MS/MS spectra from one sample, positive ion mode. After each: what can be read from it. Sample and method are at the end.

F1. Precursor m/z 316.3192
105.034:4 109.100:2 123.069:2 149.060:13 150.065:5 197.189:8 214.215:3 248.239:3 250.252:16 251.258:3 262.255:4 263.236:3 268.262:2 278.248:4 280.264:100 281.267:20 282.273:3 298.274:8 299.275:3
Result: Ion formula probably C19H42NO2+. This scan alone may not settle the call. Much of the strong signal is not assigned to this ion. RT = 282 s

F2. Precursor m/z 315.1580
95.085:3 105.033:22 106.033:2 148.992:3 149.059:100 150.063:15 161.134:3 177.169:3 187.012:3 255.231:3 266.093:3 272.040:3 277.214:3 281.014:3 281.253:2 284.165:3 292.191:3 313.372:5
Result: Ion formula probably C19H23O4+. This ion alone may not settle the call. Estimated probability 0.61. RT = 421 s.
Fragment ions: 149.059 C9H9O2+ | 105.033 C7H5O+

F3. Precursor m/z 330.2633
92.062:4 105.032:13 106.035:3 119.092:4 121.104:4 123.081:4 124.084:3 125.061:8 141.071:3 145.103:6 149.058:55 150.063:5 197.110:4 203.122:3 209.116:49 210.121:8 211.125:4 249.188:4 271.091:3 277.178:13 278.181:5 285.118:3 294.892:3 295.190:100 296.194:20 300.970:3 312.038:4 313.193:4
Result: Ion formula probably C18H36NO4+. This scan alone may not settle the call. Much of the strong signal is not assigned to this ion. RT = 228 s

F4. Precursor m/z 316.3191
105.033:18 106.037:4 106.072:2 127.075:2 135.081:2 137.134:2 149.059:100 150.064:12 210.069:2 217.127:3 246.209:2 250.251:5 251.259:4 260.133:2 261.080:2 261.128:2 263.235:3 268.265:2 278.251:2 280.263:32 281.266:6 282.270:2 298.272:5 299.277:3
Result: Ion formula probably C19H42NO2+. This scan alone may not settle the call. RT = 280 s

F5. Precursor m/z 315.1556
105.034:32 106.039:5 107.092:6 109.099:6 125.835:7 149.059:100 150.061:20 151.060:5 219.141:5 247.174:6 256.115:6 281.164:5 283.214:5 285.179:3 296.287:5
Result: Ion formula probably C17H24NaO4+. Estimated probability 0.54. RT = 420 s.
Fragment ions: 149.059 C9H9O2+ | 105.034 C7H5O+
Possible structures for C17H24O4 [M+Na]+ (probability): 2-octanoyloxyethyl benzoate, CCCCCCCC(=O)OCCOC(=O)c1ccccc1, p=0.19 | 2-(2-ethylhexanoyloxy)ethyl benzoate, CCCCC(CC)C(=O)OCCOC(=O)c1ccccc1, p=0.05 | none of these, p=0.76

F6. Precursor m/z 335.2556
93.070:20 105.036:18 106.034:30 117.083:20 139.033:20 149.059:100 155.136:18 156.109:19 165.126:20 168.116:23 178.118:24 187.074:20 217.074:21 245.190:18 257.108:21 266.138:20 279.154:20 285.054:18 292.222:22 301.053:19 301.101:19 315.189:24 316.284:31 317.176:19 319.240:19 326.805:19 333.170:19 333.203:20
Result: Ion formula probably C19H36NaO3+. This ion alone may not settle the call. RT = 289 s

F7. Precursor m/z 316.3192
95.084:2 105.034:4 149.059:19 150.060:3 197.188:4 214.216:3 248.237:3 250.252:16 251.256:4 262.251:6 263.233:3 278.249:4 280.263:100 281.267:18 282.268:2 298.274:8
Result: Ion formula probably C19H42NO2+. This scan alone may not settle the call. Much of the strong signal is not assigned to this ion. RT = 283 s

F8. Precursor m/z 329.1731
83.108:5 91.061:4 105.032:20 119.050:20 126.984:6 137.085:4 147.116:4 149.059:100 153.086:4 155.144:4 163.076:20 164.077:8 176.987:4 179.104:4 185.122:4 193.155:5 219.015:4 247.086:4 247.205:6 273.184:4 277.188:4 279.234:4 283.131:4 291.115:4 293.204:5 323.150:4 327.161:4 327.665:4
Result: Ion formula probably C20H25O4+. This scan alone may not settle the call. Estimated probability 0.88. RT = 341 s.
Fragment ions: 283.131 C18H19O3+ (C2H6O lost) | 163.076 C10H11O2+ | 149.059 C9H9O2+ | 147.116 C11H15+ | 119.050 C8H7O+ | 105.032 C7H5O+

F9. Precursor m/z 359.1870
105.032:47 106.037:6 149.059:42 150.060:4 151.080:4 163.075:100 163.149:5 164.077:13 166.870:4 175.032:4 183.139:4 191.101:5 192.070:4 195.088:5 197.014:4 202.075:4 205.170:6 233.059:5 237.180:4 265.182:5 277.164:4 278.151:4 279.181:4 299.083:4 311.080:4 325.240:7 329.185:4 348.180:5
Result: Ion formula probably C21H27O5+. This scan alone may not settle the call. Estimated probability 0.84. RT = 326 s.
Fragment ions: 183.139 C11H19O2+ | 163.075 C10H11O2+ | 149.059 C9H9O2+ | 105.032 C7H5O+

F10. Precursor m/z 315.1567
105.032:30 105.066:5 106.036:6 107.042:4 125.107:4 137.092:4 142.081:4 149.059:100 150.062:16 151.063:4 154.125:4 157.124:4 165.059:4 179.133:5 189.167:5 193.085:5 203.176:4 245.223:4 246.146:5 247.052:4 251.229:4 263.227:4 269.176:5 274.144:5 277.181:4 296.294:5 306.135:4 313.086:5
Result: Ion formula probably C19H23O4+. This scan alone may not settle the call. Estimated probability 0.68. RT = 371 s.
Fragment ions: 193.085 C11H13O3+ | 149.059 C9H9O2+ | 105.032 C7H5O+

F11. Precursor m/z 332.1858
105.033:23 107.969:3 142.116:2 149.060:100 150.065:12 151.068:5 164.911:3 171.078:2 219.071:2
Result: Ion formula probably C19H26NO4+. This scan alone may not settle the call. Estimated probability 0.66. RT = 585 s.
Fragment ions: 149.060 C9H9O2+ | 105.033 C7H5O+

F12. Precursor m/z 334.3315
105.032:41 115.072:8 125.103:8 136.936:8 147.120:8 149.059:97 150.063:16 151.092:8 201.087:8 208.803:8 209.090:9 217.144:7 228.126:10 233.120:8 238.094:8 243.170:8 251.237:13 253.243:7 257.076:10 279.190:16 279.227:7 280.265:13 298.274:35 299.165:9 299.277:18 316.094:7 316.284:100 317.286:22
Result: Ion formula probably C19H44NO3+. This ion alone may not settle the call. RT = 282 s

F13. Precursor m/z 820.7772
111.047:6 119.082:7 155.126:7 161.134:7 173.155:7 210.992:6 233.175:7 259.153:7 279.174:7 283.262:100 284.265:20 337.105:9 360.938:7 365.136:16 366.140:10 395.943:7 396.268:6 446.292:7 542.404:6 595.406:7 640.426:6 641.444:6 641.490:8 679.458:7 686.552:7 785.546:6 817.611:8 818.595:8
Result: Ion formula probably C52H102NO5+. Estimated probability 0.64. RT = 550 s.
Fragment ions: 283.262 C18H35O2+ | 259.153 C13H23O5+ | 233.175 C12H25O4+ | 173.155 C10H21O2+

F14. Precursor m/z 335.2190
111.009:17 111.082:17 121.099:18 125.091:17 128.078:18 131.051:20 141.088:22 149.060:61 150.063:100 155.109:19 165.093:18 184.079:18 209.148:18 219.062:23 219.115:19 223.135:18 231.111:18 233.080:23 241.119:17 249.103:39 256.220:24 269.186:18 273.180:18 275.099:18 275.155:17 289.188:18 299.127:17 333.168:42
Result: Ion formula probably C20H31O4+. This scan alone may not settle the call. RT = 225 s

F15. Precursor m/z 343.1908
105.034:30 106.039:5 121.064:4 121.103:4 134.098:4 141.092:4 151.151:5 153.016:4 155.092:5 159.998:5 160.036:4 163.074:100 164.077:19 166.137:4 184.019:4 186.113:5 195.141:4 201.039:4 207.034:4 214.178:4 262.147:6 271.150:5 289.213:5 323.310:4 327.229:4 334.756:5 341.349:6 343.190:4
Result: Ion formula probably C21H27O4+. This scan alone may not settle the call. Estimated probability 0.64. RT = 347 s.
Fragment ions: 343.190 precursor | 271.150 C21H19+ (H8O4 lost) | 163.074 C10H11O2+ | 153.016 C7H5O4+ | 141.092 C8H13O2+ | 121.064 C8H9O+ | 105.034 C7H5O+

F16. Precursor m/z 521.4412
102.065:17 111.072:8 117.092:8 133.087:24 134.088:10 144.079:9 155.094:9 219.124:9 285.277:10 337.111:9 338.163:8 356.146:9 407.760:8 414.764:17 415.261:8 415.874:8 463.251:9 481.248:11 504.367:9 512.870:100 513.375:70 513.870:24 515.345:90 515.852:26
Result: Ion formula probably C29H61O7+. RT = 426 s

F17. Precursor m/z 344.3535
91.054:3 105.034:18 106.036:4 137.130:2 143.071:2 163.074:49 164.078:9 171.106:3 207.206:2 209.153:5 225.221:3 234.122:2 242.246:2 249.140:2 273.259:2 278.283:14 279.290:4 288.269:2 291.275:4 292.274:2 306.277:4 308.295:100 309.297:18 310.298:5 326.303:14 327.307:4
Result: Ion formula probably C21H46NO2+. This scan alone may not settle the call. Much of the strong signal is not assigned to this ion. RT = 314 s

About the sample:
Sample origin: Homo sapiens
Acquired on: maXis
This injection: material: skin swab
Data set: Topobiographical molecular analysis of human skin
